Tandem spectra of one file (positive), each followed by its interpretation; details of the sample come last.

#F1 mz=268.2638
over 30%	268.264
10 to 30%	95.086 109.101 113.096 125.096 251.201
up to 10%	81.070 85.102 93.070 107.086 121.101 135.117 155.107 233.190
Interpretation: The ion is C17H34NO+. Another ion of the same compound would help confirm this. (p = 0.97). tR 579 s.
Peaks: 81.070 C6H9+ loss of C11H25NO | 85.102 C6H13+ loss of C11H21NO | 93.070 C7H9+ loss of C10H25NO | 95.086 C7H11+ loss of C10H23NO | 107.086 C8H11+ loss of C9H23NO | 109.101 C8H13+ loss of C9H21NO | 113.096 C7H13O+ loss of C10H21N | 121.101 C9H13+ loss of C8H21NO | 125.096 C8H13O+ loss of C9H21N | 135.117 C10H15+ loss of C7H19NO | 268.264 C17H34NO+ precursor

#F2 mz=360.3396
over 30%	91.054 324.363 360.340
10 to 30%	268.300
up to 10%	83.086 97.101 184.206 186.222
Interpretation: Best ion formula, uncertain: C22H47ClN+. (p = 0.57). tR 579 s.
Peaks: 83.086 C6H11+ | 186.222 C12H28N+ loss of C10H19Cl | 268.300 C18H38N+ loss of C4H9Cl | 324.363 C22H46N+ loss of HCl | 360.340 C22H47ClN+ precursor

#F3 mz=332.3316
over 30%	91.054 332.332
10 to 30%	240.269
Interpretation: Benzyl-dimethyl-tetradecylammonium, CCCCCCCCCCCCCC[N+](C)(C)Cc1ccccc1 or a close isomer (C23H42N, [M]+). Likely class: Benzene and substituted derivatives. (p = 0.97). tR 580 s.
Chance of each structure for C23H42N [M]+: Benzyl-dimethyl-tetradecylammonium, CCCCCCCCCCCCCC[N+](C)(C)Cc1ccccc1: 97% | not listed: 3%
Peaks: 91.054 C7H7+ | 240.269 C16H34N+ loss of C7H8 | 332.332 C23H42N+ precursor

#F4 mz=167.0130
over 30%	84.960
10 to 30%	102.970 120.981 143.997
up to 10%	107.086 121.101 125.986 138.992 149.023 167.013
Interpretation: Likely inorganic or metal-containing ion. (p = 0.80). tR 583 s.

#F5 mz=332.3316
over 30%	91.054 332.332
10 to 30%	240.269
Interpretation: Benzyl-dimethyl-tetradecylammonium, CCCCCCCCCCCCCC[N+](C)(C)Cc1ccccc1 or a close isomer (C23H42N, [M]+). Likely class: Benzene and substituted derivatives. (p = 0.97). tR 587 s.
Chance of each structure for C23H42N [M]+: Benzyl-dimethyl-tetradecylammonium, CCCCCCCCCCCCCC[N+](C)(C)Cc1ccccc1: 97% | not listed: 3%
Peaks: 91.054 C7H7+ | 240.269 C16H34N+ loss of C7H8 | 332.332 C23H42N+ precursor

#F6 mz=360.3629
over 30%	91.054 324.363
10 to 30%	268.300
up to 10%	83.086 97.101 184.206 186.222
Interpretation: The ion is C25H46N+. tR 589 s.

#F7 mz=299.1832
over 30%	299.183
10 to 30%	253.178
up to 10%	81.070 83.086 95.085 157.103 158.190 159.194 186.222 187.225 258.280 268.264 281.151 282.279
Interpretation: Best ion formula, uncertain: C14H28NaO5+. A better scan would help confirm this. tR 589 s.

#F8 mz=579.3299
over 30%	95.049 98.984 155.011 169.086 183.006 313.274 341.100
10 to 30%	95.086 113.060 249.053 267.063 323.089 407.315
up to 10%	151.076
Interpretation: Best ion formula, uncertain: C28H52O10P+. tR 592 s.
Peaks: 95.049 C6H7O+ | 95.086 C7H11+ | 98.984 H4O4P+ | 113.060 C6H9O2+ | 151.076 C9H11O2+ | 155.011 C3H8O5P+ | 169.086 C9H13O3+ | 183.006 C4H8O6P+ | 249.053 C9H14O6P+ | 267.063 C9H16O7P+ | 313.274 C19H37O3+ | 323.089 C12H20O8P+ | 341.100 C12H22O9P+ | 407.315 C25H43O4+ loss of C3H9O6P

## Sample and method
Source given for the study: environmental samples
Acquired on: Q Exactive
Study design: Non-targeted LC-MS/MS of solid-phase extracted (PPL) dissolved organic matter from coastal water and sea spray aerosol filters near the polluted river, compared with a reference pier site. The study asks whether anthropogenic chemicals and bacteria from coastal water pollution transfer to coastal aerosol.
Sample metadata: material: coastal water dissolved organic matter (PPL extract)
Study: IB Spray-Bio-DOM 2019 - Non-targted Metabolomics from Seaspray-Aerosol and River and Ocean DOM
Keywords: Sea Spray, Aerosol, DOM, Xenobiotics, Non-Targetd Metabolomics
